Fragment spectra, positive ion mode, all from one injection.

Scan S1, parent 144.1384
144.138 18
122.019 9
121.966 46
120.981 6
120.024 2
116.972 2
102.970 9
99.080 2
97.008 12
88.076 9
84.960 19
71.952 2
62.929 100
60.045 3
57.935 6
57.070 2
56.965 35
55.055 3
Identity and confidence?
Composition C8H18NO+; not identified further. Much of the strong signal is not assigned to this ion. It comes off at 599 s.

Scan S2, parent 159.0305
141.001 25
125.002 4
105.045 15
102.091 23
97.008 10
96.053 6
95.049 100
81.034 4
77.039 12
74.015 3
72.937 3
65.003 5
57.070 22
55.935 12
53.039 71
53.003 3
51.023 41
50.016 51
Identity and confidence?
Composition C6H8NO2S+; not identified further. Class: Benzene and substituted derivatives. What was isolated is the M+1 isotope of that ion. (p = 0.98). It comes off at 599 s.

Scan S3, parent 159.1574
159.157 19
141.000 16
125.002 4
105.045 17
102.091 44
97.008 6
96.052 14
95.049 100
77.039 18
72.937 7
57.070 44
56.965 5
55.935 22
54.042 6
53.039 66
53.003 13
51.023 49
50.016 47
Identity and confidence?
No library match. Formula: undetermined. It comes off at 600 s.

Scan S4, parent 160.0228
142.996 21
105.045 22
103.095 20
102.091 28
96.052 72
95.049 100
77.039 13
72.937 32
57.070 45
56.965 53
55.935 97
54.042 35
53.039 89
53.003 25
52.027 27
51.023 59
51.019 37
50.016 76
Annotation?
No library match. Formula: undetermined. Mass differences fit NH3 to 142.996. Small ions: 105.045 C6H5N2+. It comes off at 600 s.

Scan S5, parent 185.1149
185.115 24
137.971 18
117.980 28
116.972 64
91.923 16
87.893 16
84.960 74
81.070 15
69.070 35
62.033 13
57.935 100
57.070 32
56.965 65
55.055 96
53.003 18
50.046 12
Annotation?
Best ion formula, uncertain: C8H18NaO3+. This scan alone may not settle the call. It comes off at 601 s.

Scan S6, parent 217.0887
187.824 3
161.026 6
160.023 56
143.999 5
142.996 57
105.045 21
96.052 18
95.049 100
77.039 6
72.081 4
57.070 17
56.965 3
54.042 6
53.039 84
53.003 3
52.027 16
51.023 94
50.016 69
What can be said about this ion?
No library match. Tentative formulas, best first: C10H17O3S+ (51% of fragment height). Small ions: 95.049 C6H7O+, 57.070 C4H9+, 53.039 C4H5+, 51.023 C4H3+. It comes off at 601 s.

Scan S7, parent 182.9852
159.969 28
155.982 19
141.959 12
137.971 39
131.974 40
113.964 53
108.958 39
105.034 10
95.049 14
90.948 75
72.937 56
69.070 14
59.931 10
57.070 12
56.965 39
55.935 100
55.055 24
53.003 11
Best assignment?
Reads as inorganic or metal-containing ion. (p = 0.80). It comes off at 602 s.

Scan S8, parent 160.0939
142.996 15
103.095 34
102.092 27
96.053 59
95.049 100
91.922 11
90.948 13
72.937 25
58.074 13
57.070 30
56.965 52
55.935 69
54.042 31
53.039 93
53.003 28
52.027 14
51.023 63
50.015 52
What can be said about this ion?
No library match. Formula: undetermined. It comes off at 602 s.

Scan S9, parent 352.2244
264.269 8
237.240 10
236.237 100
219.210 9
184.073 50 C5H15NO4P+
96.081 7 C6H10N+
93.070 15 C7H9+
91.054 9 C7H7+
82.065 54 C5H8N+
81.070 7 C6H9+
80.049 9 C5H6N+
79.054 7 C6H7+
67.054 8 C5H7+
67.042 7
57.070 17 C4H9+
56.965 8
55.055 6 C4H7+
53.039 6 C4H5+
Which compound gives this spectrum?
Composition C16H35NO5P+; not identified further. Class: Organic phosphoric acids and derivatives. (p = 1.00). It comes off at 603 s.

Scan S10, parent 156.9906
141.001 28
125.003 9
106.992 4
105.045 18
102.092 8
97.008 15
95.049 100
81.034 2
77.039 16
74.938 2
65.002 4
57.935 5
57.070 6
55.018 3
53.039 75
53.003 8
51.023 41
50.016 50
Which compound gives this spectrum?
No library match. Formula: undetermined. It comes off at 604 s.

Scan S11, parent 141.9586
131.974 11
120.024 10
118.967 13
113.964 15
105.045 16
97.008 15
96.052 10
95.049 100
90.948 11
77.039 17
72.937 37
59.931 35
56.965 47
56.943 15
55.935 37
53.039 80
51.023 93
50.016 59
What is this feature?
Reads as iron adduct ion (FeC3H4NO2+). (p = 0.97). It comes off at 607 s.

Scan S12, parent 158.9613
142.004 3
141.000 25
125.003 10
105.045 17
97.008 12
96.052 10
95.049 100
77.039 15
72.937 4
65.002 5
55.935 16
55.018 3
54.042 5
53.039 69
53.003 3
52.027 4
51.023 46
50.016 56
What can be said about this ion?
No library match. Formula: undetermined. It comes off at 608 s.

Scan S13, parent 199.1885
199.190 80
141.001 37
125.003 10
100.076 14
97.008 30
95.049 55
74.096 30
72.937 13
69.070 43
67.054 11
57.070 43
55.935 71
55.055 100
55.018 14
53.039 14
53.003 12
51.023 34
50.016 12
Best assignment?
Likely formula C12H23NO ([M+H]+, ion C12H24NO+). What was isolated is the M+1 isotope of that ion. (p = 0.91). It comes off at 608 s.

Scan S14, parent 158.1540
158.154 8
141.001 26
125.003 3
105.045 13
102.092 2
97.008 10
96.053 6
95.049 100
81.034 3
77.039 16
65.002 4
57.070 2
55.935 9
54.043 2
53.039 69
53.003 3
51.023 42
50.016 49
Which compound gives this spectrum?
Best ion formula, uncertain: C9H20NO+. The call may need more than this one scan. It comes off at 609 s.

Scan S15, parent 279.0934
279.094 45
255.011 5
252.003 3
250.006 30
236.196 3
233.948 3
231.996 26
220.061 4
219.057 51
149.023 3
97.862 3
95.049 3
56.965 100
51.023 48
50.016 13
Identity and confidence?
Composition C18H16OP+; not identified further. Much of the strong signal is not assigned to this ion. It comes off at 610 s.

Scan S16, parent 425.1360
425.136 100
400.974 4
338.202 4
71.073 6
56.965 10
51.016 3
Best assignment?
Best ion formula, uncertain: C22H26KO6+. This ion alone may not settle the call. It comes off at 611 s.

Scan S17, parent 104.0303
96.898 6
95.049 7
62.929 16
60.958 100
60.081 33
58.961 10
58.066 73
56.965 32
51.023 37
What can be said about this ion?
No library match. Formula: undetermined. It comes off at 611 s.

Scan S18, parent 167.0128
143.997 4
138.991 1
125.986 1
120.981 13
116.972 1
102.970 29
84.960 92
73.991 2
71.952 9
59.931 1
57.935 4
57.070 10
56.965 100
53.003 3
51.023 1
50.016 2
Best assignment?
Reads as inorganic or metal-containing ion. (p = 0.80). It comes off at 612 s.

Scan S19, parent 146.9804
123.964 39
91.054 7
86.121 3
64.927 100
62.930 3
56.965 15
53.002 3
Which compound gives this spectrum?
Reads as inorganic or metal-containing ion. (p = 0.80). It comes off at 612 s.

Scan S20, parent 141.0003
118.967 5
116.972 10
113.964 5
105.045 15
96.053 6
95.049 100
91.922 13
90.948 9
77.039 20 C6H5+ (loss of O2S)
72.937 26
59.930 23
57.935 27
56.943 10
55.935 21
53.039 73 C4H5+ (loss of C2O2S)
53.003 6 C3HO+ (loss of C3H4OS)
51.023 96 C4H3+ (loss of C2H2O2S)
50.016 68 C4H2+•
Annotation?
Composition C6H5O2S+; not identified further. Class: Benzene and substituted derivatives. (p = 1.00). It comes off at 612 s.

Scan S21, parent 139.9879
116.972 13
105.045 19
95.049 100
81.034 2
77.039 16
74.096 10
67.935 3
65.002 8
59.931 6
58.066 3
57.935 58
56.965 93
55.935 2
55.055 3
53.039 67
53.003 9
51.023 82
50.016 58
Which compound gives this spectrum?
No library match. Formula: undetermined. It comes off at 613 s.

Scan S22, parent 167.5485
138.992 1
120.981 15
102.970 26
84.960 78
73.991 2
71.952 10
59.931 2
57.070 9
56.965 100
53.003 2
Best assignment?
Reads as inorganic or metal-containing ion. (p = 0.80). It comes off at 613 s.

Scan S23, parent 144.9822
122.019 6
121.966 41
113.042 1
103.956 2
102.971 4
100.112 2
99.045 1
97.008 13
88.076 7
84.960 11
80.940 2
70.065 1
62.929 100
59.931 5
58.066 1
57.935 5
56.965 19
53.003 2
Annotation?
Reads as inorganic or metal-containing ion. (p = 0.80). It comes off at 614 s.

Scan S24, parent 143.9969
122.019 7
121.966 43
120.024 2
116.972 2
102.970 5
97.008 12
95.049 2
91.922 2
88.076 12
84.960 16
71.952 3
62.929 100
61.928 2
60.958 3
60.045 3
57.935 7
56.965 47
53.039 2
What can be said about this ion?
Reads as inorganic or metal-containing ion. (p = 0.80). It comes off at 614 s.

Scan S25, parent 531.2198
531.220 100 C26H36NaO10+ (precursor)
464.019 3
356.191 9
355.188 58 C20H28NaO4+
310.184 4
309.183 22 C19H26NaO2+
264.089 2
158.067 2
91.926 3
74.061 2
59.024 3
Which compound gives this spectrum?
Composition C26H36NaO10+; not identified further. This scan alone may not settle the call. (p = 0.94). It comes off at 615 s.

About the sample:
Organism or sample type: Homo sapiens
Instrument: Q Exactive
Clinical group: first episode psychosis
Material: plasma
Study: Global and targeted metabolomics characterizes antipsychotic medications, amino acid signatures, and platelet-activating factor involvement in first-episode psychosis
